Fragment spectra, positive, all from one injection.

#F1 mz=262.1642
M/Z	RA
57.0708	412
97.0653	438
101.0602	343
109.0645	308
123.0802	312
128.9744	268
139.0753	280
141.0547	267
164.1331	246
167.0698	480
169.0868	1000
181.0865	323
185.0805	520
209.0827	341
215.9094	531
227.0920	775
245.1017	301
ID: Ion C12H24NO5+, likely [M+NH4]+ of C12H20O5; structure open. Estimated probability 0.76. RT 6.2 min. CE 30.
Fragment ions: 185.0805 C9H13O4+ loss of C3H11NO | 181.0865 C10H13O3+ loss of C2H11NO2 | 169.0868 C9H13O3+ loss of C3H11NO2 | 141.0547 C7H9O3+ | 139.0753 C8H11O2+ | 123.0802 C8H11O+ | 109.0645 C7H9O+ | 101.0602 C5H9O2+ | 97.0653 C6H9O+ | 57.0708 C4H9+

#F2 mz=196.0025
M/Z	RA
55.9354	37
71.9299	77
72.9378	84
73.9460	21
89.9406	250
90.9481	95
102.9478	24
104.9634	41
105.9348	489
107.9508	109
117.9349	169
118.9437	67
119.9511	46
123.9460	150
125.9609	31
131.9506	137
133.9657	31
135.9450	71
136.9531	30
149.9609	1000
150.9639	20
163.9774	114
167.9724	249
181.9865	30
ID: Reads as inorganic or metal-containing ion. Estimated probability 0.80. RT 6.2 min. CE 30.

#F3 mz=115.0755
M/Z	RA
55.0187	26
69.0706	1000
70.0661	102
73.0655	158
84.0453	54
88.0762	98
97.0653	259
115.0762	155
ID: Precursor loses H2O to 97.0653, C2H2O to 73.0655, CH2O2 to 69.0706. Low-mass fragments fit 97.0653 C6H9O+, 73.0655 C4H9O+, 69.0706 C5H9+. No confident formula. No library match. RT 6.2 min. CE 30.

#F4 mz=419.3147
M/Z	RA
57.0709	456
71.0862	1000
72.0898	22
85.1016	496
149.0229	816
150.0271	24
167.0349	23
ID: Low-mass fragments fit 85.1016 C6H13+, 71.0862 C5H11+. No confident formula. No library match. RT 6.2 min. CE 30.

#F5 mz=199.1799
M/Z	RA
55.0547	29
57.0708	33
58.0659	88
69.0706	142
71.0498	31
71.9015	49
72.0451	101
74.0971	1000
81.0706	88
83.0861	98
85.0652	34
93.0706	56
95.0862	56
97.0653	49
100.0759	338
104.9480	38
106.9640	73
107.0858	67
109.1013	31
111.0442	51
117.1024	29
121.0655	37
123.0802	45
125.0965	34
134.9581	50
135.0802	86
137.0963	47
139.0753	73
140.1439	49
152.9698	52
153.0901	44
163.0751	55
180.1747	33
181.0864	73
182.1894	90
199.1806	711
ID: Tentative composition C11H23N2O+. Estimated probability 0.56. RT 6.2 min. CE 30.
Structure candidates for C11H22N2O [M+H]+, most likely first: 3-cyclohexyl-1,1-diethylurea, CCN(CC)C(=O)NC1CCCCC1: 0.20 | 1-butyl-3-cyclohexylurea, CCCCNC(=O)NC1CCCCC1: 0.06 | other: 0.74
Fragment ions: 199.1806 C11H23N2O+ (precursor) | 140.1439 C9H18N+ loss of C2H5NO | 107.0858 C8H11+ loss of C3H12N2O | 100.0759 C5H10NO+ loss of C6H13N | 97.0653 C6H9O+ | 95.0862 C7H11+ | 93.0706 C7H9+ | 83.0861 C6H11+ | 81.0706 C6H9+ | 74.0971 C4H12N+ | 72.0451 C3H6NO+ | 69.0706 C5H9+ | 58.0659 C3H8N+

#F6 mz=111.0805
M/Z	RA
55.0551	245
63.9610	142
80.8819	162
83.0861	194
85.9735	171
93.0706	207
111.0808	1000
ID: Tentative composition C7H11O+. Estimated probability 0.82. RT 6.2 min. CE 30.
Structure candidates for C7H10O [M+H]+, most likely first: 2,4-dimethylcyclopent-2-en-1-one, CC1=CC(C)CC1=O: 0.14 | 2,3-dimethylcyclopent-3-en-1-one, CC1=CCC(=O)C1C: 0.06 | 2,4-dimethylcyclopent-3-en-1-one, CC1=CC(C)C(=O)C1: 0.05 | other: 0.75
Fragment ions: 111.0808 C7H11O+ (precursor) | 93.0706 C7H9+ loss of H2O | 83.0861 C6H11+ loss of CO | 55.0551 C4H7+ loss of C3H4O

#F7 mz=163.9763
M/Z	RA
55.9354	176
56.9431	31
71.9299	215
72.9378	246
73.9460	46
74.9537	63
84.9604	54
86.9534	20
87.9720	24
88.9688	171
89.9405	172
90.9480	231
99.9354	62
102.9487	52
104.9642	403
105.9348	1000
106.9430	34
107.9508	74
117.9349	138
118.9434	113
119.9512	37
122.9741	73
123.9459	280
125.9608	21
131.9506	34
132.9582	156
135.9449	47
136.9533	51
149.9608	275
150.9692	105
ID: Reads as inorganic or metal-containing ion. Estimated probability 0.80. RT 6.2 min. CE 30.

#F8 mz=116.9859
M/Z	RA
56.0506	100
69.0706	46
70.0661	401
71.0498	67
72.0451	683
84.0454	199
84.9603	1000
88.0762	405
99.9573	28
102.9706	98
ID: Precursor loses CH4O to 84.9603. No confident formula. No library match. RT 6.2 min. CE 30.

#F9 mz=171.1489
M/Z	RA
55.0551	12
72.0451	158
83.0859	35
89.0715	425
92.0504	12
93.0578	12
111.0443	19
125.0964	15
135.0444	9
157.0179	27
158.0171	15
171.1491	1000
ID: Tentatively 3-Cyclohexyl-1,1-dimethylurea, CN(C)C(=O)NC1CCCCC1 (C9H18N2O, [M+H]+). Estimated probability 0.65. RT 6.2 min. CE 30.
Structure candidates for C9H18N2O [M+H]+, most likely first: 3-Cyclohexyl-1,1-dimethylurea, CN(C)C(=O)NC1CCCCC1: 0.65 | other: 0.35
Fragment ions: 171.1491 C9H19N2O+ (precursor) | 89.0715 C3H9N2O+ loss of C6H10 | 83.0859 C6H11+ loss of C3H8N2O | 72.0451 C3H6NO+ loss of C6H13N

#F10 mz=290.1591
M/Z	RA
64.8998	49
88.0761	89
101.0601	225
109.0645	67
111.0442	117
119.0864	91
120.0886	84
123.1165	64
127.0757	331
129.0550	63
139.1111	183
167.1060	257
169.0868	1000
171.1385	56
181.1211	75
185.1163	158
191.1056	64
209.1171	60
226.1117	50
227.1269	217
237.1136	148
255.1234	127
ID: Ion C13H24NO6+, likely [M+NH4]+ of C13H20O6; structure open. Estimated probability 0.90. RT 6.2 min. CE 30.
Structure candidates for C13H20O6 [M+NH4]+, most likely first: 6,8-dioxotridecanedioic acid, O=C(O)CCCCC(=O)CC(=O)CCCCC(=O)O: 0.05 | CCC1CC(=O)OC(C)CC(=O)OC(C)CC(=O)O1: 0.03 | CC(C)(CC(=O)CC(=O)CC(C)(C)C(=O)O)C(=O)O (in silico): 0.03 | other: 0.89
Fragment ions: 255.1234 C13H19O5+ loss of H2O + NH3 | 237.1136 C13H17O4+ loss of 2 H2O + NH3 | 209.1171 C12H17O3+ loss of CH7NO3 | 171.1385 C10H19O2+ | 169.0868 C9H13O3+ | 129.0550 C6H9O3+ | 127.0757 C7H11O2+ | 123.1165 C9H15+ | 119.0864 C9H11+ | 111.0442 C6H7O2+ | 109.0645 C7H9O+ | 101.0601 C5H9O2+

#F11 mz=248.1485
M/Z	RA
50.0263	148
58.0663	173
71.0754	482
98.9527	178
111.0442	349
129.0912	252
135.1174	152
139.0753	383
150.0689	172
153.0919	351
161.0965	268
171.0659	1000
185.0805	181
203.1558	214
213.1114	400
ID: Ion C11H22NO5+, likely [M+NH4]+ of C11H18O5; structure open. A better scan would help confirm this. Estimated probability 0.85. RT 6.3 min. CE 30.
Fragment ions: 185.0805 C9H13O4+ loss of C2H9NO | 171.0659 C8H11O4+ loss of C3H11NO | 153.0919 C9H13O2+ loss of C2H9NO3 | 150.0689 C9H10O2+• | 139.0753 C8H11O2+ | 135.1174 C10H15+ | 129.0912 C7H13O2+ | 111.0442 C6H7O2+

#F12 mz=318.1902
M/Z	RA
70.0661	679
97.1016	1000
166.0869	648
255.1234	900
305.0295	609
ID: Tentative composition C15H28NO6+. Estimated probability 0.89. RT 6.3 min. CE 30.
Fragment ions: 255.1234 C13H19O5+ loss of C2H9NO | 166.0869 C9H12NO2+ | 97.1016 C7H13+ | 70.0661 C4H8N+

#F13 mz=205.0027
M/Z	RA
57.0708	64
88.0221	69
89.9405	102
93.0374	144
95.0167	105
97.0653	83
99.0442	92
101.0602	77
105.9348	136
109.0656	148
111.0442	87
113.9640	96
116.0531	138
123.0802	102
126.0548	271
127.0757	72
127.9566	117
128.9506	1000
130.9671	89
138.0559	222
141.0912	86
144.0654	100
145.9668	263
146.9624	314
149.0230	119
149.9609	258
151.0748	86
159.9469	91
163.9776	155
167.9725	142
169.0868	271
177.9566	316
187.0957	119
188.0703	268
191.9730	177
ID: Reads as inorganic or metal-containing ion. Estimated probability 0.80. RT 6.3 min. CE 30.

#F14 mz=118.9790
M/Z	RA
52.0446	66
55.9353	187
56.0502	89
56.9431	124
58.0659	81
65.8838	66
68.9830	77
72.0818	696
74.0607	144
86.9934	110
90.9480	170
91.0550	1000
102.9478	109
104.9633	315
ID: Reads as inorganic or metal-containing ion. A better scan would help confirm this. Estimated probability 0.78. RT 6.3 min. CE 30.

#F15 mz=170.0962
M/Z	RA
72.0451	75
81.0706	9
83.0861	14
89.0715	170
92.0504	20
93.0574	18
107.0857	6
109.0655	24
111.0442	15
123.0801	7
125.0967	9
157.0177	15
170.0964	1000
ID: Ion formula C12H12N+; adduct and structure open. RT 6.3 min. CE 30.

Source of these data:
Organism or sample type: Homo sapiens
Instrument: Agilent 6545 QTOF
Preparation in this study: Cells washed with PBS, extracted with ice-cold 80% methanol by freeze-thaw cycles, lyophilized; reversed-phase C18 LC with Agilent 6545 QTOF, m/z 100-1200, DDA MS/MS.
Sample: genotype: KDM2B knockdown (shKDM2B); extract: 80% methanol; strain: MDA-MB-231; material: breast cancer cells; chromatography: Reversed phase; Agilent InfityLab Poroshell 120 SB-C18 (100 x 2.1mm, 2.7um)
Study: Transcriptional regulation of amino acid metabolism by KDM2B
